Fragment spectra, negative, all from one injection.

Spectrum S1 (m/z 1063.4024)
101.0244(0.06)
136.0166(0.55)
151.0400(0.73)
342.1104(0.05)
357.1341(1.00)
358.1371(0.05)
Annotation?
Low-mass fragments fit 151.0400 C8H7O3-, 101.0244 C4H5O3-. CE 27.5.

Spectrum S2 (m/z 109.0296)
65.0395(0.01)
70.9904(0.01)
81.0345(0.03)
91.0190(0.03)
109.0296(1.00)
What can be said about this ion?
Ion C6H5O2-, likely [M-H]- of C6H6O2; structure open. Estimated probability 0.87. CE 27.5.
Ranked candidates for C6H6O2 [M-H]-: Hydroquinone, Oc1ccc(O)cc1, p=0.16; Catechol, Oc1ccccc1O, p=0.13; something else, p=0.71
Peak assignments: 65.0395 = C5H5- (loss of CO2); 81.0345 = C5H5O- (loss of CO); 109.0296 = precursor

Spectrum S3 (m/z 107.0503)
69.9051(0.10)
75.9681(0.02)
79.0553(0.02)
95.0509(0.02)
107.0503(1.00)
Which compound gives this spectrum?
The ion is C7H7O-. CE 27.5.

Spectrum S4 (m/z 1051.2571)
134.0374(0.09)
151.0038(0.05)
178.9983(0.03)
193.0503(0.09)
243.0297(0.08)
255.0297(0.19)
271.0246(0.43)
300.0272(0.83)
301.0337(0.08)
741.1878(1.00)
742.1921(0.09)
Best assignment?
Best ion formula, uncertain: C46H51O28-. CE 27.5.

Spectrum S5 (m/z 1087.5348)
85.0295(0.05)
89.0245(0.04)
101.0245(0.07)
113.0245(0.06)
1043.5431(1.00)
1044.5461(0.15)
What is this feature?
Low-mass fragments fit 113.0245 C5H5O3-, 101.0245 C4H5O3-. CE 27.5.

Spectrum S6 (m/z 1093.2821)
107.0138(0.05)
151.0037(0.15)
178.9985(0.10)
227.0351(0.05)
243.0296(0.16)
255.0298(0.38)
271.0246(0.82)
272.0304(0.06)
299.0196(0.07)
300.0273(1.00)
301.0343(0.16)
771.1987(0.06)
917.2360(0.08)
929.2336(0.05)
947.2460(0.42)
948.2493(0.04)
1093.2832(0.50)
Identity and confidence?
Best ion formula, uncertain: C52H53O26-. Likely class: Flavonoids. Estimated probability 0.83. CE 27.5.
Peak assignments: 227.0351 = C13H7O4-; 243.0296 = C13H7O5-; 300.0273 = C15H8O7-•; 771.1987 = C33H39O21-; 917.2360 = C42H45O23-; 929.2336 = C50H41O18-; 947.2460 = C43H47O24-; 1093.2832 = precursor

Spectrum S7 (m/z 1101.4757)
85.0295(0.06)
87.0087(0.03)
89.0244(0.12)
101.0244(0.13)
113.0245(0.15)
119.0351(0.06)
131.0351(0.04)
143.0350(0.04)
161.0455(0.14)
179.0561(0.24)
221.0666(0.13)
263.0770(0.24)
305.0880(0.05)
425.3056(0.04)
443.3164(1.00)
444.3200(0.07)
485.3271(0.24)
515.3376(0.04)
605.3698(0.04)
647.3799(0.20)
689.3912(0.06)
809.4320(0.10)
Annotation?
Best ion formula, uncertain: C52H77O25-. Estimated probability 0.76. CE 27.5.
Peak assignments: 85.0295 = C4H5O2-; 89.0244 = C3H5O3-; 101.0244 = C4H5O3-; 113.0245 = C5H5O3-; 119.0351 = C4H7O4-; 131.0351 = C5H7O4-; 143.0350 = C6H7O4-; 161.0455 = C6H9O5-; 179.0561 = C6H11O6-; 221.0666 = C8H13O7-; 263.0770 = C10H15O8-; 305.0880 = C12H17O9-; 443.3164 = C28H43O4-; 485.3271 = C30H45O5-; 647.3799 = C36H55O10-; 689.3912 = C38H57O11-

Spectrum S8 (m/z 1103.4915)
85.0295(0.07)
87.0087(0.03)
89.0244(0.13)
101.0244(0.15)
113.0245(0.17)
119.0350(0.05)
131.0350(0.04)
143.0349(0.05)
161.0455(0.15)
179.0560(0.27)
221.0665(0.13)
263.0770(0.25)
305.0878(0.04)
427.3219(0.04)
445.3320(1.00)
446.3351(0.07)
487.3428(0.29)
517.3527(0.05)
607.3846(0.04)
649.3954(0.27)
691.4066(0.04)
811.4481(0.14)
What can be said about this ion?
Best ion formula, uncertain: C52H79O25-. Estimated probability 0.83. CE 27.5.
Peak assignments: 85.0295 = C4H5O2-; 89.0244 = C3H5O3-; 101.0244 = C4H5O3-; 113.0245 = C5H5O3-; 119.0350 = C4H7O4-; 131.0350 = C5H7O4-; 143.0349 = C6H7O4-; 161.0455 = C6H9O5-; 179.0560 = C6H11O6-; 221.0665 = C8H13O7-; 263.0770 = C10H15O8-; 427.3219 = C28H43O3-; 487.3428 = C30H47O5-; 649.3954 = C36H57O10-; 811.4481 = C42H67O15-

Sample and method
Study organism: Adiantum capillus-veneris
MS platform: Q Exactive
Dataset: Reference metabolome of Adiantum capillus-veneris, several tissues, redundant spectra removed
